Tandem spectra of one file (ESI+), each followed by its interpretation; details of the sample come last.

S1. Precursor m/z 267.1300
strong: 267.132 [C11H20N2NaO4+ precursor]
weak: 70.066 [C4H8N+] / 71.049 [C4H7O+] / 73.029 [C3H5O2+] / 83.022 / 84.081 [C5H10N+] / 87.044 [C4H7O2+] / 89.060 [C4H9O2+] / 95.086 [C7H11+] / 97.065 [C6H9O+] / 109.064 [C7H9O+] / 112.087 / 133.086 [C6H13O3+] / 136.062 / 139.075 [C8H11O2+] / 161.096 / 163.075 [C10H11O2+] / 195.122 / 198.989 / 207.100 [C10H16NaO3+ (loss of CH4N2O)] / 209.079 [C9H14NaO4+ (loss of C2H6N2)] / 210.082 / 224.127 [C10H19NNaO3+ (loss of HNCO)] / 225.110 [C10H18NaO4+ (loss of CH2N2)] / 239.148 / 245.011 / 249.122 [C11H18N2NaO3+ (loss of H2O)] / 250.109
What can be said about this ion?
Ion formula probably C11H20N2NaO4+. Retention 1.4 min.
Structure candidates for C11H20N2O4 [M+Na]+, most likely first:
10-(carbamoylamino)-10-oxodecanoic acid, NC(=O)NC(=O)CCCCCCCCC(=O)O: 32%
not listed: 68%

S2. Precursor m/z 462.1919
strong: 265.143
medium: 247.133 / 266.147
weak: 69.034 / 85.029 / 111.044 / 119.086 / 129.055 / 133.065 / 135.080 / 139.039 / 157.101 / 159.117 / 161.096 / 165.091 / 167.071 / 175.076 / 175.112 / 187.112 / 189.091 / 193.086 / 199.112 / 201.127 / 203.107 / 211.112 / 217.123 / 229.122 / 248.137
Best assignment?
Small ions: 159.117 C12H15+, 85.029 C4H5O2+, 69.034 C4H5O+. No formula scored well. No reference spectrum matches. Retention 1.5 min.

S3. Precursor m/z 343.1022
strong: 181.050 [C9H9O4+]
medium: 89.060 [C4H9O2+]
weak: 69.034 / 81.034 [C5H5O+] / 85.029 [C4H5O2+] / 87.044 / 103.039 [C4H7O3+] / 105.034 [C7H5O+] / 109.028 [C6H5O2+] / 120.066 / 133.086 [C6H13O3+] / 140.047 / 155.070 [C8H11O3+] / 163.075 [C10H11O2+] / 177.112 / 182.053 / 197.128 / 199.060 / 283.175 / 297.154 / 325.091 [C15H17O8+ (loss of H2O)]
What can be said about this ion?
[M+H-H2O]+ of C15H20O10; a weak lead is COc1cc(C(=O)OCC2OC(O)C(O)C(O)C2O)cc(OC)c1O or something close to it. Likely class: Tannins. Retention 1.6 min.
Structure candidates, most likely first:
COc1cc(C(=O)OCC2OC(O)C(O)C(O)C2O)cc(OC)c1O as [M+H-H2O]+: 54%
Benzoic acid + 1O, 2MeO, O-Hex, COc1cc(C(=O)OC2OC(CO)C(O)C(O)C2O)cc(OC)c1O as [M+H-H2O]+: 9%
COc1cc2cc(OC)c1OC1OC(COC2=O)C(O)C(O)C1O as [M+H]+: 3%
not listed: 34%

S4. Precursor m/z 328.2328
strong: 89.060 [C4H9O2+] / 133.086 [C6H13O3+] / 283.175 [C12H27O7+ (loss of C2H7N)]
medium: 177.112 [C8H17O4+]
weak: 90.063 / 134.089 / 195.123 [C8H19O5+] / 239.149 / 284.178 / 328.233 [C14H34NO7+ precursor]
Best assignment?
Tentatively CCOCCOCCOCCOCCOCCOCCO (C14H30O7, [M+NH4]+). Likely class: Organooxygen compounds. Retention 1.6 min.
Structure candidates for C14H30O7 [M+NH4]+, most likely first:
CCOCCOCCOCCOCCOCCOCCO: 63%
not listed: 37%

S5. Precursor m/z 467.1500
strong: 467.152 [C20H28NaO11+ precursor]
medium: 155.070 [C8H11O3+]
weak: 59.936 / 73.029 [C3H5O2+] / 85.029 [C4H5O2+] / 97.028 [C5H5O2+] / 114.123 / 115.039 [C5H7O3+] / 181.050 [C9H9O4+] / 185.042 [C6H10NaO5+] / 212.151 / 225.108 / 304.092 [C14H17NaO6+•] / 305.099 [C14H18NaO6+] / 416.843
Which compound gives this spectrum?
Ion formula probably C20H28NaO11+. Retention 1.4 min.

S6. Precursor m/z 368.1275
strong: 106.065 [C7H8N+] / 174.059 [C7H12NO2S+] / 307.110 [C15H19N2O3S+ (loss of CH3NO2)] / 324.138 [C15H22N3O3S+ (loss of CO2)]
medium: 128.053 [C6H10NS+] / 147.092 [C9H11N2+] / 151.087 [C8H11N2O+] / 160.043 [C6H10NO2S+] / 175.087 [C10H11N2O+] / 189.069 / 191.085 / 279.115 [C14H19N2O2S+ (loss of C2H3NO3)]
weak: 70.065 [C4H8N+] / 87.026 [C4H7S+] / 91.054 [C7H7+] / 107.068 / 114.037 [C5H8NS+] / 116.071 [C5H10NO2+] / 130.069 [C6H12NS+] / 132.081 [C9H10N+] / 134.060 [C8H8NO+] / 148.076 [C9H10NO+] / 164.071 [C9H10NO2+] / 216.084 [C13H14NS+] / 261.106 [C14H17N2OS+] / 262.089 [C14H16NO2S+] / 308.113 / 325.141
What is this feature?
C16H22N3O5S+; most likely C16H21N3O5S as [M+H]+. No structure assigned. Likely class: Carboxylic acids and derivatives. Retention 1.5 min.
Structure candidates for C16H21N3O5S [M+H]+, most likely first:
CC1(C)SC(C(NC(=O)C(N)c2ccccc2)C(=O)O)NC1C(=O)O: 43%
CC(C)(S)C(N=CC(NC(=O)C(N)c1ccccc1)C(=O)O)C(=O)O (in silico): 3%
not listed: 54%

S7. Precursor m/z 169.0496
strong: 141.055 [C7H9O3+ (loss of CO)] / 169.050 [C8H9O4+ precursor]
medium: 109.028 [C6H5O2+ (loss of C2H4O2)] / 126.031 [C6H6O3+•]
weak: 81.034 [C5H5O+ (loss of C3H4O3)] / 109.065 / 111.008 / 111.044 [C6H7O2+ (loss of C2H2O2)] / 123.080 / 142.058 / 154.026
Best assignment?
C8H9O4+; most likely C8H8O4 as [M+H]+. No structure assigned. Retention 1.6 min.
Structure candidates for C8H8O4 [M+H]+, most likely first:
2,6-Dimethoxyquinone, COC1=CC(=O)C=C(OC)C1=O: 30%
2,5-Dimethoxy-1,4-benzoquinone, COC1=CC(=O)C(OC)=CC1=O: 17%
4,5-dimethoxycyclohexa-3,5-diene-1,2-dione, COC1=CC(=O)C(=O)C=C1OC: 9%
3,5-dimethoxycyclohexa-3,5-diene-1,2-dione, COC1=CC(=O)C(=O)C(OC)=C1: 5%
not listed: 39%

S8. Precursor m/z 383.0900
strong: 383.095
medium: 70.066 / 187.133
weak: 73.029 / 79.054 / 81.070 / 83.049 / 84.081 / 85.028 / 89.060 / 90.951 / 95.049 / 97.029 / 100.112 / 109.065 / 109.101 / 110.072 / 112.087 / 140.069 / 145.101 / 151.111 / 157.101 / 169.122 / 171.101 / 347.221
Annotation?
Small ions: 157.101 C12H13+, 145.101 C11H13+, 109.101 C8H13+, 100.112 C6H14N+, 89.060 C4H9O2+, 85.028 C4H5O2+, 84.081 C5H10N+, 81.070 C6H9+, 79.054 C6H7+, 73.029 C3H5O2+, 70.066 C4H8N+. Possible markers: 89.060 (polyethylene glycol unit), 84.081 (lysine or pipecolate immonium), 70.066 (proline immonium). No formula scored well. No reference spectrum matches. Retention 1.6 min.

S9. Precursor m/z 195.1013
strong: 89.060 / 195.101 [C11H15O3+ precursor]
medium: 73.029 [C3H5O2+] / 93.070 [C7H9+] / 107.086 [C8H11+ (loss of C3H4O3)] / 133.086 / 135.044 [C8H7O2+ (loss of C3H8O)] / 135.081 [C9H11O+ (loss of C2H4O2)] / 149.012 / 149.096 [C10H13O+ (loss of CH2O2)] / 177.091 [C11H13O2+ (loss of H2O)]
weak: 56.965 / 58.066 / 90.063 / 105.070 [C8H9+ (loss of C3H6O3)] / 107.070 [C4H11O3+ (loss of C7H4)] / 109.065 [C7H9O+ (loss of C4H6O2)] / 113.964 / 121.101 [C9H13+ (loss of C2H2O3)] / 131.002 / 131.085 [C10H11+ (loss of CH2O2 + H2O)] / 137.060 [C8H9O2+ (loss of C3H6O)] / 142.982 / 151.097 / 153.091 [C9H13O2+ (loss of C2H2O)] / 154.982 / 167.023 / 177.007
What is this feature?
C11H15O3+; most likely C11H14O3 as [M+H]+. No structure assigned. Retention 1.4 min.

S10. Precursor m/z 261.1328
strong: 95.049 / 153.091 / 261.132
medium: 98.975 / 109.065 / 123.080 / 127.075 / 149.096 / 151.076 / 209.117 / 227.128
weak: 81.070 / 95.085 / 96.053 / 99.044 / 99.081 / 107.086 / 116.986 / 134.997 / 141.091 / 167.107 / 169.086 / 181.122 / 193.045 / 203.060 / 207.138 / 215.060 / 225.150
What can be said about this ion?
Mass differences fit C6H10O5 to 99.081, C6H12O6 to 81.070. Candidate ion formulas, none certain: C12H21O6+ (score 0.90, explains 83%). Top candidate: [M+H]+ of C12H20O6. Under C12H21O6+: peaks explained: 181.122 C11H17O2+, 169.086 C9H13O3+, 167.107 C10H15O2+, 153.091 C9H13O2+, 151.076 C9H11O2+, 149.096 C10H13O+, 141.091 C8H13O2+, 127.075 C7H11O2+, 123.080 C8H11O+, 109.065 C7H9O+, 107.086 C8H11+, 99.081 C6H11O+, 99.044 C5H7O2+, 95.085 C7H11+, 95.049 C6H7O+, 81.070 C6H9+. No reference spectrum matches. Retention 1.5 min.

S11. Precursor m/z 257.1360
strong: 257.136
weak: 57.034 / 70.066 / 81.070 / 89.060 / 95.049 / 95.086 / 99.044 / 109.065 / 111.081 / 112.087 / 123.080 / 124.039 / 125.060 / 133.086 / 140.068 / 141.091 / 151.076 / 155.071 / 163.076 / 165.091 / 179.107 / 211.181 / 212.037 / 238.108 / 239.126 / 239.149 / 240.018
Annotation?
Mass differences fit H2O to 239.126. Small ions: 95.086 C7H11+, 89.060 C4H9O2+, 81.070 C6H9+, 70.066 C4H8N+, 57.034 C3H5O+. Possible markers: 89.060 (polyethylene glycol unit), 70.066 (proline immonium). No formula scored well. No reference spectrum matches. Retention 1.5 min.

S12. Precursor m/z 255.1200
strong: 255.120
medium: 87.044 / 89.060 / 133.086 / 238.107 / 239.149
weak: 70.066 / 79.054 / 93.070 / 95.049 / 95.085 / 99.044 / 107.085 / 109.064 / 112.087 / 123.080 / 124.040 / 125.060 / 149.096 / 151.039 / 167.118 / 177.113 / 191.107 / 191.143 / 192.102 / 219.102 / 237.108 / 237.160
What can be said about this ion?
Mass differences fit H2O to 237.108. Small ions: 95.085 C7H11+, 93.070 C7H9+, 89.060 C4H9O2+, 87.044 C4H7O2+, 79.054 C6H7+. Possible markers: 89.060 (polyethylene glycol unit). No formula scored well. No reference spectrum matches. Retention 1.5 min.

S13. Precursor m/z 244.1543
strong: 95.049 [C6H7O+] / 198.989
medium: 81.070 [C6H9+] / 83.049 [C5H7O+] / 85.029 [C4H5O2+] / 93.070 [C7H9+] / 95.086 [C7H11+] / 99.044 [C5H7O2+] / 107.086 [C8H11+] / 109.065 [C7H9O+] / 115.037 / 119.085 [C9H11+] / 123.080 [C8H11O+] / 140.047 [C7H8O3+•] / 149.096 [C10H13O+ (loss of C2H9NO3)] / 151.075 [C9H11O2+ (loss of C3H11NO2)] / 153.091 [C9H13O2+ (loss of C3H9NO2)] / 155.070 [C8H11O3+ (loss of C4H11NO)] / 181.049 / 193.049 / 207.138
weak: 85.065 [C5H9O+] / 99.081 [C6H11O+] / 121.101 [C9H13+] / 141.091 [C8H13O2+] / 167.107 [C10H15O2+ (loss of C2H7NO2)] / 185.081 [C9H13O4+ (loss of C3H9N)] / 244.154 [C12H22NO4+ precursor]
What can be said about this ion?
C12H22NO4+; most likely C12H18O4 as [M+NH4]+. No structure assigned. This scan alone may not settle the call. Retention 1.4 min.

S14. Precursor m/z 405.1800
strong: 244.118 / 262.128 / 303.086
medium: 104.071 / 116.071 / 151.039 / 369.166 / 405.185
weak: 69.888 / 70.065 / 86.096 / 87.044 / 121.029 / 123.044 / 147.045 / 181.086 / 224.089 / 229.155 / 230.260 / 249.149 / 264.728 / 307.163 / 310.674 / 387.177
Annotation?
Small ions: 116.071 C5H10NO2+, 104.071 C4H10NO2+, 87.044 C4H7O2+, 86.096 C5H12N+, 70.065 C4H8N+. No formula scored well. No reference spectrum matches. Retention 1.5 min.

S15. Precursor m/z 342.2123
strong: 181.050 [C9H9O4+]
medium: 89.060 [C4H9O2+] / 103.039 [C4H7O3+] / 163.075 [C10H11O2+] / 297.154 [C12H25O8+ (loss of C2H7N)]
weak: 69.034 / 70.065 / 81.034 [C5H5O+] / 85.029 [C4H5O2+] / 87.044 [C4H7O2+] / 97.028 [C5H5O2+] / 99.044 / 105.034 [C7H5O+] / 109.028 / 127.039 [C6H7O3+] / 131.070 [C6H11O3+] / 133.086 [C6H13O3+] / 140.047 / 155.070 [C8H11O3+] / 175.096 / 177.112 [C8H17O4+] / 199.060 / 325.091
Identity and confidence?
Ion formula probably C14H32NO8+. Retention 1.6 min.

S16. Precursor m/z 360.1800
strong: 181.050 [C9H9O4+]
medium: 163.075 [C10H11O2+]
weak: 70.066 / 81.034 [C5H5O+] / 85.029 [C4H5O2+] / 105.034 [C7H5O+] / 123.044 [C7H7O2+] / 139.039 [C7H7O3+] / 149.060 [C9H9O2+] / 153.091 [C9H13O2+] / 155.070 [C8H11O3+] / 199.060 [C9H11O5+] / 200.128 [C10H18NO3+] / 218.139 [C10H20NO4+] / 307.166 / 314.196 / 325.092
Best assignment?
C20H26NO5+; most likely C20H22O5 as [M+NH4]+. No structure assigned. Retention 1.5 min.
Structure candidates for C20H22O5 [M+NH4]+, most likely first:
Di(propylene glycol) dibenzoate, CC(COCC(C)OC(=O)c1ccccc1)OC(=O)c1ccccc1: 9%
2-(2-benzoyloxypropoxy)propyl benzoate, CC(COC(=O)c1ccccc1)OCC(C)OC(=O)c1ccccc1: 4%
3-(3-benzoyloxypropoxy)propyl benzoate, O=C(OCCCOCCCOC(=O)c1ccccc1)c1ccccc1: 4%
not listed: 83%

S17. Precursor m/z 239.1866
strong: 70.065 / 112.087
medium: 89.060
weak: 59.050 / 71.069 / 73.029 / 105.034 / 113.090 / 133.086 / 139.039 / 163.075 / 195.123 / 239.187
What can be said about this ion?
Small ions: 70.065 C4H8N+. Possible markers: 70.065 (proline immonium). No formula scored well. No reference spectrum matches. Retention 1.5 min.

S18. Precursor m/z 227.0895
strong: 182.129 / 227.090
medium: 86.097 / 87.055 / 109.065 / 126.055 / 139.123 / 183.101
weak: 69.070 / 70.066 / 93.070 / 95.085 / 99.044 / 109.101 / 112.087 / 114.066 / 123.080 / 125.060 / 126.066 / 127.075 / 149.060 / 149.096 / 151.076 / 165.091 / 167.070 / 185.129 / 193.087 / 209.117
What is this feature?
Small ions: 95.085 C7H11+, 93.070 C7H9+, 87.055 C3H7N2O+, 70.066 C4H8N+, 69.070 C5H9+. No formula scored well. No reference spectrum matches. Retention 1.5 min.

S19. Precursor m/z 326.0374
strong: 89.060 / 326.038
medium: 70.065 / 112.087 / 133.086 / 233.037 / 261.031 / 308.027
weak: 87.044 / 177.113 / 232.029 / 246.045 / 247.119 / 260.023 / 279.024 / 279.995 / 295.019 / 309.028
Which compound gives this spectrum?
Ion formula C11H12N5O3S2+; adduct and structure open. Retention 1.5 min.

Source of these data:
Species: Homo sapiens
Mass spectrometer: Q Exactive
Sample: material: feces; time: day 1; extract: ethanol-water (9:1); method: C18 reverse phase, positive ESI, Q Exactive
